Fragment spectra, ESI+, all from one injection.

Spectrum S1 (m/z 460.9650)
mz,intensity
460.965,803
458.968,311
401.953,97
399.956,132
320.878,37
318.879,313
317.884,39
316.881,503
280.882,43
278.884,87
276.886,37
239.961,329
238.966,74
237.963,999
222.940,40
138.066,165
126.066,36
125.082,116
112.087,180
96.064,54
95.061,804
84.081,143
Likely inorganic or metal-containing ion. Retention 6.6 min.

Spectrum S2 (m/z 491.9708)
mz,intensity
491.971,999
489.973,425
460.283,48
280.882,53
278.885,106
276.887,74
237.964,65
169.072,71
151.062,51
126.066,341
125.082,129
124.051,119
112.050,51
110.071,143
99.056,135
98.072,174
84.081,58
By mass alone: 169.072 C6H9N4O2+, 126.066 C5H8N3O+, 125.082 C5H9N4+, 124.051 C5H6N3O+, 112.050 C4H6N3O+, 110.071 C5H8N3+, 99.056 C4H7N2O+, 84.081 C5H10N+. Possible markers: 110.071 (histidine immonium). Retention 6.6 min.

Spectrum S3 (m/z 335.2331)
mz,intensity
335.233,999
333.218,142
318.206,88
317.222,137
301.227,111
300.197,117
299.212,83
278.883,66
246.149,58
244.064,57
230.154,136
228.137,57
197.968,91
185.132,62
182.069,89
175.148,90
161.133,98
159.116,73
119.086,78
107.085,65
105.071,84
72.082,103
Ion formula probably C19H31N2O3+. Retention 6.6 min.
Annotated peaks: m/z 335.233 precursor; m/z 318.206 C19H28NO3+ (loss of NH3); m/z 317.222 C19H29N2O2+ (loss of H2O); m/z 300.197 C19H26NO2+ (loss of H2O + NH3); m/z 299.212 C19H27N2O+ (loss of 2 H2O); m/z 246.149 C15H20NO2+ (loss of C4H11NO); m/z 230.154 C15H20NO+; m/z 185.132 C14H17+; m/z 182.069 C8H10N2O3+•; m/z 175.148 C13H19+; m/z 161.133 C12H17+; m/z 159.116 C12H15+; m/z 119.086 C9H11+; m/z 107.085 C8H11+; m/z 105.071 C8H9+; m/z 72.082 C4H10N+

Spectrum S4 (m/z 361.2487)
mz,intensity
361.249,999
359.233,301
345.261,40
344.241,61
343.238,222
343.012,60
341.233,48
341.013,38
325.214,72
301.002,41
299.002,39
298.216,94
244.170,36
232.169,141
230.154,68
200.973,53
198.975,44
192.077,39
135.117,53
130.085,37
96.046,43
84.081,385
Ion formula probably C21H33N2O3+. Retention 6.6 min.
Annotated peaks: m/z 361.249 precursor; m/z 343.238 C21H31N2O2+ (loss of H2O); m/z 298.216 C20H28NO+ (loss of CH5NO2); m/z 244.170 C16H22NO+; m/z 232.169 C15H22NO+; m/z 230.154 C15H20NO+; m/z 135.117 C10H15+; m/z 130.085 C6H12NO2+; m/z 84.081 C5H10N+

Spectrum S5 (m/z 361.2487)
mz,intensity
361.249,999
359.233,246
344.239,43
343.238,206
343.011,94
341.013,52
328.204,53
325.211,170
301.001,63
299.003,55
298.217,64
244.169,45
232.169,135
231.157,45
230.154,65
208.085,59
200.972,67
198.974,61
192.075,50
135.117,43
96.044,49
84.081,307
Ion formula probably C21H33N2O3+. Retention 6.7 min.

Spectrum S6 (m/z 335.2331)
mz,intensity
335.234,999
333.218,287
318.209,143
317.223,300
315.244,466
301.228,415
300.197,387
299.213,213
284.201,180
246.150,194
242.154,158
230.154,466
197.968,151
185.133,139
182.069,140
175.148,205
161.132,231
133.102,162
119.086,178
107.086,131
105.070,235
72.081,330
Ion formula probably C19H31N2O3+. Retention 6.7 min.
Annotated peaks: m/z 335.234 precursor; m/z 317.223 C19H29N2O2+ (loss of H2O); m/z 300.197 C19H26NO2+ (loss of H2O + NH3); m/z 246.150 C15H20NO2+ (loss of C4H11NO); m/z 242.154 C16H20NO+ (loss of C3H11NO2); m/z 230.154 C15H20NO+; m/z 185.133 C14H17+; m/z 182.069 C8H10N2O3+•; m/z 175.148 C13H19+; m/z 161.132 C12H17+; m/z 133.102 C10H13+; m/z 119.086 C9H11+; m/z 107.086 C8H11+; m/z 105.070 C8H9+; m/z 72.081 C4H10N+

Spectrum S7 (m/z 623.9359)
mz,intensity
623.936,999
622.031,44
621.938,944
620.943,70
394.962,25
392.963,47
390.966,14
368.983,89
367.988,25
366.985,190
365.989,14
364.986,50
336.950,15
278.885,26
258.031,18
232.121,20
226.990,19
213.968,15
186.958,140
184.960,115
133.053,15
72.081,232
Likely inorganic or metal-containing ion. Retention 6.7 min.

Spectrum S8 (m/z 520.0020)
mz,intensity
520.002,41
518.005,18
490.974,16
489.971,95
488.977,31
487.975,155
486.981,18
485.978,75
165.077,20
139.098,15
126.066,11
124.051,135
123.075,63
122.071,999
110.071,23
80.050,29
Losses from the precursor: CH4O to 487.975. By mass alone: 124.051 C5H6N3O+, 122.071 C6H8N3+. Retention 6.7 min.

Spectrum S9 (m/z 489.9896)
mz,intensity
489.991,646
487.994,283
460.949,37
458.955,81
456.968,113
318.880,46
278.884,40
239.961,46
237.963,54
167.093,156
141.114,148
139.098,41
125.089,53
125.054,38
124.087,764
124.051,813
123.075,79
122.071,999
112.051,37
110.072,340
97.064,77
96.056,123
By mass alone: 167.093 C7H11N4O+, 141.114 C6H13N4+, 124.087 C6H10N3+, 124.051 C5H6N3O+, 122.071 C6H8N3+, 110.072 C5H8N3+. Possible markers: 110.072 (histidine immonium). Retention 6.7 min.

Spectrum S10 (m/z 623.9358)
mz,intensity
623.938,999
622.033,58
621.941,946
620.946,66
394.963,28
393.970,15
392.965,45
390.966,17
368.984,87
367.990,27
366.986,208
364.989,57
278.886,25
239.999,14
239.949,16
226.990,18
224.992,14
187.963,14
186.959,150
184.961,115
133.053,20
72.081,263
Likely inorganic or metal-containing ion. Retention 6.7 min.

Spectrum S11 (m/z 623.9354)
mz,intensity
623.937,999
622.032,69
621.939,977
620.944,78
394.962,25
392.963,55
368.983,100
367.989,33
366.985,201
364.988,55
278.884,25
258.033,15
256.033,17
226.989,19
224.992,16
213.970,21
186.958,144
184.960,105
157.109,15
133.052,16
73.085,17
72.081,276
Likely inorganic or metal-containing ion. Retention 6.7 min.

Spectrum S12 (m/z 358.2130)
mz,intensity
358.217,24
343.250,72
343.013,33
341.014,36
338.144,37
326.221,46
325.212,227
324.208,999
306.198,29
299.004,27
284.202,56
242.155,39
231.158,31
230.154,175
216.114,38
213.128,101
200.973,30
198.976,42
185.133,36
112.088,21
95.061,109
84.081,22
Ion formula probably C20H28N3O3+. A better scan would help confirm this. Retention 6.7 min.

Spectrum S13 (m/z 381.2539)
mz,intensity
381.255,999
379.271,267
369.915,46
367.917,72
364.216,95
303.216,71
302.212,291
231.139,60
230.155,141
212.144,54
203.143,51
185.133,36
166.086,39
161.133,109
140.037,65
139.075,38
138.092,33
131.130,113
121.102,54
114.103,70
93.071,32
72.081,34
By mass alone: 138.092 C8H12NO+, 131.130 C5H15N4+. Retention 6.8 min.

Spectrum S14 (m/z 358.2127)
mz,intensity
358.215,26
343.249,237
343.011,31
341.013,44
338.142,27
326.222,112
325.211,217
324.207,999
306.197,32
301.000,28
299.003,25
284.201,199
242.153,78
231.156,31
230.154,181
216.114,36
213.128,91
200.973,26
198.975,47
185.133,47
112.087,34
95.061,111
Formula candidates: C20H28N3O3+ 0.56. If right, neutral C20H27N3O3, [M+H]+. Assuming C20H28N3O3+: peaks explained: 284.201 C19H26NO+, 242.153 C16H20NO+, 230.154 C15H20NO+, 213.128 C15H17O+, 185.133 C14H17+, 95.061 C5H7N2+. Retention 6.8 min.

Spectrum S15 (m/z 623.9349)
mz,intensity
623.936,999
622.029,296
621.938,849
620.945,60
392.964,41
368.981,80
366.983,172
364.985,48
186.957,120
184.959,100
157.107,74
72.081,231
Likely inorganic or metal-containing ion. Retention 6.8 min.

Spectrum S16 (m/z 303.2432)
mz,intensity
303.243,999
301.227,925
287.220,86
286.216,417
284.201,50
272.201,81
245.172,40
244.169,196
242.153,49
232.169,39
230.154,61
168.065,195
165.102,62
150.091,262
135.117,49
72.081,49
Ion C19H31N2O+, likely [M+H]+ of C19H30N2O; structure open. Retention 6.8 min.

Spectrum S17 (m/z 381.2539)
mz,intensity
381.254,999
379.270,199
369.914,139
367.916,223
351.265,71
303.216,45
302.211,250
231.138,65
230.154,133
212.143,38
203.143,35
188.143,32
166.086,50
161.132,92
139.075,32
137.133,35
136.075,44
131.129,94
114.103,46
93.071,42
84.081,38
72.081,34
By mass alone: 137.133 C10H17+, 136.075 C8H10NO+, 131.129 C5H15N4+, 114.103 C5H12N3+, 84.081 C5H10N+, 72.081 C4H10N+. Possible markers: 136.075 (tyrosine immonium), 84.081 (lysine or pipecolate immonium). Retention 6.8 min.

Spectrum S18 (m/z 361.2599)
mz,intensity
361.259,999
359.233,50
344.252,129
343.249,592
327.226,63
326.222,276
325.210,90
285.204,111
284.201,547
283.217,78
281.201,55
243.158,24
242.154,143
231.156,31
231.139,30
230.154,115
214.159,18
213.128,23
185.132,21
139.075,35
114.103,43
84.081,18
Ion C20H33N4O2+, likely [M+H]+ of C20H32N4O2; structure open. Retention 6.8 min.
Ranked candidates for C20H32N4O2 [M+H]+: C=C1CCCC2(C)CC3(O)C(=C(C)C(=O)N3CCCCNC(=N)N)CC12 (in silico): 7%; CC1=CC2CC3(O)C(=CC(=O)N3CCCCNC(=N)N)C(C)(C)C2CC1 (in silico): 3%; none of these: 90%
Annotated peaks: m/z 361.259 precursor; m/z 343.249 C20H31N4O+ (loss of H2O); m/z 326.222 C20H28N3O+ (loss of H2O + NH3); m/z 284.201 C19H26NO+ (loss of CH7N3O); m/z 283.217 C19H27N2+ (loss of CH6N2O2); m/z 281.201 C19H25N2+ (loss of CH8N2O2); m/z 242.154 C16H20NO+; m/z 231.139 C15H19O2+; m/z 230.154 C15H20NO+; m/z 139.075 C8H11O2+; m/z 114.103 C5H12N3+

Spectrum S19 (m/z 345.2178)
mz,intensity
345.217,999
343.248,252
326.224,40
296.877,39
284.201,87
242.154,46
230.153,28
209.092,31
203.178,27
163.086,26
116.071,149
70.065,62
By mass alone: 116.071 C5H10NO2+, 70.065 C4H8N+. Possible markers: 70.065 (proline immonium). Retention 6.8 min.

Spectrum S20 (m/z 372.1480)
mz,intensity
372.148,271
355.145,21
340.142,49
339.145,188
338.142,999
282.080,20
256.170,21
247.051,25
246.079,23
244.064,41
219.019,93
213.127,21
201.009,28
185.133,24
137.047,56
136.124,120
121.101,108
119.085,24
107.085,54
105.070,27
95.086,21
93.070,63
Formula candidates: C17H26NO6S+ 0.25. By mass alone: 121.101 C9H13+, 107.085 C8H11+, 93.070 C7H9+. Retention 6.9 min.

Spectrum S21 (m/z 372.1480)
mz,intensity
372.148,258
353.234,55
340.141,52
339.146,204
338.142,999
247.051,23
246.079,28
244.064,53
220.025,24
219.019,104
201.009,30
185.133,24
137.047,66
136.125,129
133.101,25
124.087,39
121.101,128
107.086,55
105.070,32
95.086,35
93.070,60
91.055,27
Formula candidates: C17H26NO6S+ 0.26. By mass alone: 121.101 C9H13+, 107.086 C8H11+, 93.070 C7H9+. Retention 6.9 min.

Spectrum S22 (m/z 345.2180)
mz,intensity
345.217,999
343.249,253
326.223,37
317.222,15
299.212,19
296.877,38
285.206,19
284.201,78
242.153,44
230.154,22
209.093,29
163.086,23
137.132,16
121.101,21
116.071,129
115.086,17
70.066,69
By mass alone: 121.101 C9H13+, 116.071 C5H10NO2+. Retention 6.9 min.

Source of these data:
Species: Verongula (sponge)
Run details: extract: dichloromethane-methanol (1:1); material: frozen sponge tissue; method: C18 reversed phase, positive ESI, Bruker ImpactII Qq-TOF
Dataset: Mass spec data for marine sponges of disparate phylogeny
